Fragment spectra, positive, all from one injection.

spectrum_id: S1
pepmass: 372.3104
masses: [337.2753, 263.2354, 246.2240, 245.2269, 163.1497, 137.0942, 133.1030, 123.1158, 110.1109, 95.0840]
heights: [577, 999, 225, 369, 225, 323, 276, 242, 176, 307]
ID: Likely the lipid MG 18:2 (C21H38O4, [M+NH4]+). Some main peaks are unassigned, so the spectrum may be mixed. Retention 7.2 min.

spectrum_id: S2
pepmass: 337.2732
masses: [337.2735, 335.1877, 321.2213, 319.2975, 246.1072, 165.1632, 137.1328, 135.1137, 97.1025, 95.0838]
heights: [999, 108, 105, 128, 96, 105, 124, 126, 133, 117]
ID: Ion formula probably C21H37O3+. This scan alone may not settle the call. Retention 7.1 min.

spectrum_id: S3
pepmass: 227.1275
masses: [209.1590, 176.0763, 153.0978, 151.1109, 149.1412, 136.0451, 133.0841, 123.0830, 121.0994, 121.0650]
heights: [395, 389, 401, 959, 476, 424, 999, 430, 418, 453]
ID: Ion formula probably C12H19O4+. Some main peaks are unassigned, so the spectrum may be mixed. Retention 6.8 min.

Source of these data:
Listed for the study as a whole: Homo sapiens, environmental samples
Mass spectrometer: maXis
Preparation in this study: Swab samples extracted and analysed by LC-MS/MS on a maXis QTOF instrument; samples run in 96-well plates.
Material: house wall surface
Title: Amazon skin and environmental samples
Keywords: Amazon, skin, environment
Repository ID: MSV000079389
